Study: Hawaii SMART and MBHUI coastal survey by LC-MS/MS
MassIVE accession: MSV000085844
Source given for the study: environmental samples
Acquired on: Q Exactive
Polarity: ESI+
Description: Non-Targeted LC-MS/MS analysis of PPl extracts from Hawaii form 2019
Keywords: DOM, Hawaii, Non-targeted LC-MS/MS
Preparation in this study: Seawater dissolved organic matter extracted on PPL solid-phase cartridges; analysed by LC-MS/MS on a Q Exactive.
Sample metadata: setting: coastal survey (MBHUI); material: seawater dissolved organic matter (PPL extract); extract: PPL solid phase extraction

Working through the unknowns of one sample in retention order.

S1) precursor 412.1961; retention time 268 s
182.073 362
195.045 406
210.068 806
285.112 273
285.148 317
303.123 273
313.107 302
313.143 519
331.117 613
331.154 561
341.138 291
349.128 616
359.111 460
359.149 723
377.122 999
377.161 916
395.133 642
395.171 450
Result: Likely formula C20H26O8 ([M+NH4]+, ion C20H30NO8+).
Assigned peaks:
- 182.073: C13H10O+•
- 195.045: C13H7O2+
- 210.068: C14H10O2+•
- 285.112: C17H17O4+
- 285.148: C18H21O3+
- 303.123: C17H19O5+
- 313.107: C18H17O5+ loss of C2H13NO3
- 331.154: C19H23O5+ loss of CH7NO3
- 359.149: C20H23O6+ loss of 2 H2O + NH3
- 377.161: C20H25O7+ loss of H2O + NH3
- 395.171: C20H27O8+ loss of NH3

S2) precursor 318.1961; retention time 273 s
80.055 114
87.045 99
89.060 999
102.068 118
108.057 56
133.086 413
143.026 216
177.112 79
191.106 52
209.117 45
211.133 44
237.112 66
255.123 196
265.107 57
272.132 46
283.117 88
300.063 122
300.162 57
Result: Small ions: 89.060 C4H9O2+, 87.045 C4H7O2+.

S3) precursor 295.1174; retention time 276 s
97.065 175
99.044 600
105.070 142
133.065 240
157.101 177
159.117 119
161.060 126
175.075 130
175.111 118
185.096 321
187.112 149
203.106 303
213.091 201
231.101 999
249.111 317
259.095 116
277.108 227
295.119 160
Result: Likely formula C15H18O6 ([M+H]+, ion C15H19O6+).
Assigned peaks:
- 97.065: C6H9O+
- 99.044: C5H7O2+
- 105.070: C8H9+
- 133.065: C9H9O+
- 157.101: C12H13+
- 159.117: C12H15+
- 161.060: C10H9O2+
- 175.075: C11H11O2+
- 175.111: C12H15O+
- 185.096: C13H13O+
- 187.112: C13H15O+
- 203.106: C13H15O2+ loss of C2H4O4
- 213.091: C14H13O2+ loss of CH6O4
- 231.101: C14H15O3+ loss of CH2O2 + H2O
- 277.108: C15H17O5+ loss of H2O
- 295.119: C15H19O6+ precursor

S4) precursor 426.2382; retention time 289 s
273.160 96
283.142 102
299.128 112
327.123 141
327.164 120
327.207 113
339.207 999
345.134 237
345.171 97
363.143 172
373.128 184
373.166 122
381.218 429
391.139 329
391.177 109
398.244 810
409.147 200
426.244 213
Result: Mass differences fit CO to 398.244, CH3NO to 381.218.

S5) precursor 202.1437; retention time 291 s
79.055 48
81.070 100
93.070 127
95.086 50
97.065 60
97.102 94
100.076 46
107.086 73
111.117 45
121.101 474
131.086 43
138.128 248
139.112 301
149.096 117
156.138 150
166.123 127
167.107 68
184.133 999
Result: Tentatively 10-amino-10-oxodecanoic acid, NC(=O)CCCCCCCCC(=O)O (C10H19NO3, [M+H]+).
Assigned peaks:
- 79.055: C6H7+
- 81.070: C6H9+
- 93.070: C7H9+
- 95.086: C7H11+
- 97.065: C6H9O+
- 97.102: C7H13+
- 100.076: C5H10NO+
- 107.086: C8H11+ loss of C2H9NO3
- 111.117: C8H15+ loss of C2H5NO3
- 121.101: C9H13+ loss of CH7NO3
- 131.086: C10H11+ loss of H9NO3
- 138.128: C9H16N+ loss of CH2O2 + H2O
- 139.112: C9H15O+ loss of CH5NO2
- 149.096: C10H13O+ loss of 2 H2O + NH3
- 156.138: C9H18NO+ loss of CH2O2
- 166.123: C10H16NO+ loss of 2 H2O
- 167.107: C10H15O2+ loss of H2O + NH3
- 184.133: C10H18NO2+ loss of H2O
Structure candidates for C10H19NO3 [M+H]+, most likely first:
- 10-amino-10-oxodecanoic acid, NC(=O)CCCCCCCCC(=O)O, p=62%
- 8-amino-3,6-dimethyl-8-oxooctanoic acid, CC(CCC(C)CC(=O)O)CC(N)=O, p=8%
- not listed, p=30%

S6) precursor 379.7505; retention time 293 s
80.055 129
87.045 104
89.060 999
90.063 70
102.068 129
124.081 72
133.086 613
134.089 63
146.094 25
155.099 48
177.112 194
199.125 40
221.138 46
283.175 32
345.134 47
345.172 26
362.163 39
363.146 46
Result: Small ions: 133.086 C6H13O3+, 89.060 C4H9O2+, 87.045 C4H7O2+.

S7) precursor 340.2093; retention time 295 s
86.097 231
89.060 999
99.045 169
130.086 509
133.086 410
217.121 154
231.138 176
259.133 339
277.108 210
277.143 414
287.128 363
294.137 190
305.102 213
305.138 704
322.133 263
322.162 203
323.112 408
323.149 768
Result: Small ions: 133.086 C6H13O3+, 130.086 C6H12NO2+, 99.045 C5H7O2+, 89.060 C4H9O2+, 86.097 C5H12N+.

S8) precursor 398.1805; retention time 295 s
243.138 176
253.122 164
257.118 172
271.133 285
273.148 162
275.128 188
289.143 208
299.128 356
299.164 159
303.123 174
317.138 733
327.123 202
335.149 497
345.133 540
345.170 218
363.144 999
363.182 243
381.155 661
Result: Likely formula C19H24O8 ([M+NH4]+, ion C19H28NO8+).
Assigned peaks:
- 243.138: C16H19O2+
- 253.122: C17H17O2+
- 257.118: C16H17O3+
- 271.133: C17H19O3+
- 299.128: C18H19O4+ loss of CH9NO4
- 303.123: C17H19O5+ loss of C2H9NO3
- 317.138: C18H21O5+ loss of CH7NO3
- 327.123: C19H19O5+ loss of H9NO3
- 335.149: C18H23O6+ loss of CH5NO2
- 381.155: C19H25O8+ loss of NH3

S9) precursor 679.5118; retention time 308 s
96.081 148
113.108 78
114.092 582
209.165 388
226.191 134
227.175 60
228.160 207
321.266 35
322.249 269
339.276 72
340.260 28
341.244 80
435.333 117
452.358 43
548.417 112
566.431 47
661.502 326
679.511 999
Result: Best ion formula, uncertain: C36H67N6O6+. A better scan would help confirm this.
Assigned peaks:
- 96.081: C6H10N+
- 113.108: C6H13N2+
- 114.092: C6H12NO+
- 209.165: C12H21N2O+
- 226.191: C12H24N3O+
- 227.175: C12H23N2O2+
- 228.160: C12H22NO3+
- 321.266: C18H33N4O+
- 322.249: C16H30N6O+•
- 339.276: C18H35N4O2+
- 340.260: C18H34N3O3+
- 341.244: C18H33N2O4+
- 548.417: C30H54N5O4+
- 661.502: C36H65N6O5+ loss of H2O
- 679.511: C36H67N6O6+ precursor

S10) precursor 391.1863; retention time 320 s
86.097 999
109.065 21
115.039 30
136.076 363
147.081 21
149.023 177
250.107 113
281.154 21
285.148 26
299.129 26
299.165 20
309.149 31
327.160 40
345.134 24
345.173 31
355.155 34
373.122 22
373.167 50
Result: Formula candidates: C20H27N2O6+ (score 0.51, explains 75%). Top candidate: [M+H]+ of C20H26N2O6. Under C20H27N2O6+: fragments: 250.107 C13H16NO4+, 149.023 C8H5O3+, 136.076 C8H10NO+, 86.097 C5H12N+.

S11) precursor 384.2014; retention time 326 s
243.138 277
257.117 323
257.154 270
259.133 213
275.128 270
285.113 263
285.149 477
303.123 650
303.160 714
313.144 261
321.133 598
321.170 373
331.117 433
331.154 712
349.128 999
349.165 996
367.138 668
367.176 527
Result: Likely formula C19H26O7 ([M+NH4]+, ion C19H30NO7+).
Assigned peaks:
- 243.138: C16H19O2+
- 257.117: C16H17O3+
- 257.154: C17H21O2+
- 275.128: C16H19O4+
- 285.113: C17H17O4+ loss of C2H13NO3
- 285.149: C18H21O3+ loss of CH9NO4
- 303.123: C17H19O5+ loss of C2H11NO2
- 303.160: C18H23O4+ loss of CH7NO3
- 313.144: C19H21O4+ loss of H9NO3
- 321.133: C17H21O6+ loss of C2H9NO
- 321.170: C18H25O5+ loss of CH5NO2
- 331.154: C19H23O5+ loss of 2 H2O + NH3
- 349.165: C19H25O6+ loss of H2O + NH3
- 367.176: C19H27O7+ loss of NH3

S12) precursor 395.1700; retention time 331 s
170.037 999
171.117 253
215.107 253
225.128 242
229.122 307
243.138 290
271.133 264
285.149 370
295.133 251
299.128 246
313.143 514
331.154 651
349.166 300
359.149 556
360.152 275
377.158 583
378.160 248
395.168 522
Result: Mass differences fit CH2O2 to 349.166, CH2O2 + H2O to 331.154, C6H12O6 to 215.107.

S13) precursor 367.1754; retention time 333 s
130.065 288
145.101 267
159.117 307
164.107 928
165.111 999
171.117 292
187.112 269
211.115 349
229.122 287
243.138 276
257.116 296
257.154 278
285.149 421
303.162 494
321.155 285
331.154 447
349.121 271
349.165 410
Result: Best ion formula, uncertain: C19H27O7+.
Assigned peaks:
- 145.101: C11H13+
- 159.117: C12H15+
- 171.117: C13H15+
- 187.112: C13H15O+
- 229.122: C15H17O2+
- 243.138: C16H19O2+
- 257.154: C17H21O2+
- 285.149: C18H21O3+ loss of CH6O4
- 331.154: C19H23O5+ loss of 2 H2O
- 349.165: C19H25O6+ loss of H2O

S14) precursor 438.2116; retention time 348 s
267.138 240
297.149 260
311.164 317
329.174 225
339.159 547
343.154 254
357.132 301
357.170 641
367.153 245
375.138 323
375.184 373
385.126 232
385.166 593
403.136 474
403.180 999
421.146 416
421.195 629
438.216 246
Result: Best ion formula, uncertain: C22H32NO8+. Another ion of the same compound would help confirm this.

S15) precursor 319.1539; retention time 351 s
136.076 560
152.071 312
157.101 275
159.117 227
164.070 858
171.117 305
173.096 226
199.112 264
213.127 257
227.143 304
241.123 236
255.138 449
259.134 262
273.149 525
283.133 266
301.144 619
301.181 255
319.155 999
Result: Likely formula C18H22O5 ([M+H]+, ion C18H23O5+).
Assigned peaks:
- 157.101: C12H13+
- 159.117: C12H15+
- 171.117: C13H15+
- 173.096: C12H13O+
- 199.112: C14H15O+
- 213.127: C15H17O+
- 241.123: C16H17O2+ loss of C2H6O3
- 259.134: C16H19O3+ loss of C2H4O2
- 273.149: C17H21O3+ loss of CH2O2
- 283.133: C18H19O3+ loss of 2 H2O
- 301.144: C18H21O4+ loss of H2O
- 319.155: C18H23O5+ precursor
